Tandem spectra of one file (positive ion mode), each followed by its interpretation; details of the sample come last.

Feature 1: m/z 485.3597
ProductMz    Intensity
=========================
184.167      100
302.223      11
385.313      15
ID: Ion formula probably C26H49N2O6+. This scan alone may not settle the call. Much of the strong signal is not assigned to this ion. It comes off at 3.5 min.

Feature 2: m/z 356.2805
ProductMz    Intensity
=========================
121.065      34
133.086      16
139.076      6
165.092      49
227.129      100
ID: Tentatively CC(C)(C)CC(C)(C)c1ccc(OCCOCCOCCO)cc1 or a related isomer (C20H34O4, [M+NH4]+). It comes off at 3.6 min.
Chance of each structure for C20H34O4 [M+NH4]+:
  CC(C)(C)CC(C)(C)c1ccc(OCCOCCOCCO)cc1 38%
  CCCCCC(C)(C)c1ccc(OCCOCCOCCO)cc1 6%
  something else 56%
Assigned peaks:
  227.129 C12H19O4+
  165.092 C10H13O2+
  139.076 C8H11O2+
  121.065 C8H9O+

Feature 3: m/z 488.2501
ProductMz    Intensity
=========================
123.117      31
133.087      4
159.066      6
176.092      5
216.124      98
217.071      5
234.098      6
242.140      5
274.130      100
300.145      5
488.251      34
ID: Ion formula probably C23H38NO10+. It comes off at 3.6 min.
Assigned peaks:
  488.251 C23H38NO10+ precursor
  300.145 C14H22NO6+
  274.130 C12H20NO6+
  242.140 C12H20NO4+
  234.098 C9H16NO6+
  217.071 C9H13O6+
  216.124 C10H18NO4+
  176.092 C7H14NO4+
  159.066 C7H11O4+
  133.087 C6H13O3+
  123.117 C9H15+

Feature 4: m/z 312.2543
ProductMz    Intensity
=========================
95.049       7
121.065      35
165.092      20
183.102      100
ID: Tentatively NP-40, CC(C)(C)CC(C)(C)c1ccc(OCCOCCO)cc1 or a related isomer (C18H30O3, [M+NH4]+). It comes off at 3.8 min.
Chance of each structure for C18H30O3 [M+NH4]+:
  NP-40, CC(C)(C)CC(C)(C)c1ccc(OCCOCCO)cc1 44%
  something else 56%
Assigned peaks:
  183.102 C10H15O3+
  165.092 C10H13O2+
  121.065 C8H9O+
  95.049 C6H7O+

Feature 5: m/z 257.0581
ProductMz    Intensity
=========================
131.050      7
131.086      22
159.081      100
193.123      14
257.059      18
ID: Precursor loses H3PO4 to 159.081. Low-mass fragments fit 131.086 C10H11+. Candidate ion formulas, none certain: C11H14O5P+ (83% of fragment height); C12H14ClO4+ (83% of fragment height). It comes off at 3.0 min.

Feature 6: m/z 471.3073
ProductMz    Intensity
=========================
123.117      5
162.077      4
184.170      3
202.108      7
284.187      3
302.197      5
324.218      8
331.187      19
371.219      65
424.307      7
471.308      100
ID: Ion formula probably C24H43N2O7+. It comes off at 4.4 min.
Assigned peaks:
  471.308 C24H43N2O7+ precursor
  371.219 C18H31N2O6+
  331.187 C15H27N2O6+
  324.218 C18H30NO4+
  302.197 C15H28NO5+
  284.187 C15H26NO4+
  202.108 C9H16NO4+
  184.170 C11H22NO+
  162.077 C6H12NO4+
  123.117 C9H15+

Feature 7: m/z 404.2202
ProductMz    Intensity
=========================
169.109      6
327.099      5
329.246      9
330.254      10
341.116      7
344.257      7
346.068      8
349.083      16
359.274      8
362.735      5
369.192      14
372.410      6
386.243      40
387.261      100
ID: Ion formula probably C22H26N7O+. This scan alone may not settle the call. Much of the strong signal is not assigned to this ion. It comes off at 4.6 min.

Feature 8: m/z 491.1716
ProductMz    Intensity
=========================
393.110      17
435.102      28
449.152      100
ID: Candidate ion formulas, none certain: C24H26F3N4O2S+ (57% of fragment height). It comes off at 4.0 min.

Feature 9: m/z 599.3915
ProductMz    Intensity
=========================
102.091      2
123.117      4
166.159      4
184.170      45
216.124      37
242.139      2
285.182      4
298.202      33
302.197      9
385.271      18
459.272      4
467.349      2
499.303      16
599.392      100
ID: Candidate ion formulas, none certain: C31H55N2O9+ (96% of fragment height). If C31H55N2O9+: fragments: 499.303 C25H43N2O8+, 467.349 C26H47N2O5+, 459.272 C22H39N2O8+, 385.271 C20H37N2O5+, 302.197 C15H28NO5+, 298.202 C16H28NO4+, 285.182 C14H25N2O4+, 242.139 C12H20NO4+, 216.124 C10H18NO4+, 184.170 C11H22NO+, 166.159 C11H20N+, 123.117 C9H15+, 102.091 C5H12NO+. It comes off at 4.5 min.

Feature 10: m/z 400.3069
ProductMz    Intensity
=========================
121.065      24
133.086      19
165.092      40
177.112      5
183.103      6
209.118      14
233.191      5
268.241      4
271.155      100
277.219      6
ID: Tentatively Triton X-45(n=4), CC(C)(C)CC(C)(C)c1ccc(OCCOCCOCCOCCO)cc1 or a related isomer (C22H38O5, [M+NH4]+). It comes off at 4.0 min.
Chance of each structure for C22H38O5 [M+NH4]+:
  Triton X-45(n=4), CC(C)(C)CC(C)(C)c1ccc(OCCOCCOCCOCCO)cc1 43%
  CCCCCC(C)(C)c1ccc(OCCOCCOCCOCCO)cc1 4%
  something else 53%
Assigned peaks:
  271.155 C14H23O5+
  209.118 C12H17O3+
  183.103 C10H15O3+
  165.092 C10H13O2+
  121.065 C8H9O+

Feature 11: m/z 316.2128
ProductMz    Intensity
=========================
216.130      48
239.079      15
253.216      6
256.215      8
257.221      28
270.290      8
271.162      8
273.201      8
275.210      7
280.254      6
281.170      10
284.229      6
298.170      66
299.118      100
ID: Ion formula probably C16H30NO5+. This scan alone may not settle the call. Much of the strong signal is not assigned to this ion. It comes off at 3.2 min.

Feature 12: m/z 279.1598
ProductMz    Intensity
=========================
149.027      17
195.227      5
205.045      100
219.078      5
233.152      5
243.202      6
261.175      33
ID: The ion is C16H23O4+. This scan alone may not settle the call. Much of the strong signal is not assigned to this ion. It comes off at 3.8 min.

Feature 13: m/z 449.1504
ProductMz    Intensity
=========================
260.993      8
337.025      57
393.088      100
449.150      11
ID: Precursor loses C4H8 to 393.088. Candidate ion formulas, none certain: C19H31O8P2+ (100% of fragment height). It comes off at 3.0 min.

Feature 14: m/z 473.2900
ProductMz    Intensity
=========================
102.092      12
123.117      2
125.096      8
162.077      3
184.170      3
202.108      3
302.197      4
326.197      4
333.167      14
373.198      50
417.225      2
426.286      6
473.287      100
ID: Low-mass fragments fit 162.077 C6H12NO4+, 125.096 C8H13O+, 102.092 C5H12NO+. It comes off at 3.1 min.

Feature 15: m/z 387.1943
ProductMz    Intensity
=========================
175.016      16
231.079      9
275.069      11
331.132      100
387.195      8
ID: Precursor loses C4H8 to 331.132. Candidate ion formulas, none certain: C19H32O6P+ (100% of fragment height). It comes off at 3.9 min.

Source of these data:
Organism or sample type: Homo sapiens
Acquired on: LTQ Velos ETD
Study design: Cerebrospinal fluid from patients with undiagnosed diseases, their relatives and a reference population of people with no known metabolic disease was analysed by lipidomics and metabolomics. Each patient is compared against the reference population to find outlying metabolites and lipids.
Material: cerebrospinal fluid
Clinical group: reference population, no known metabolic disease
Method: LC-MS/MS lipidomics, positive mode
Dataset: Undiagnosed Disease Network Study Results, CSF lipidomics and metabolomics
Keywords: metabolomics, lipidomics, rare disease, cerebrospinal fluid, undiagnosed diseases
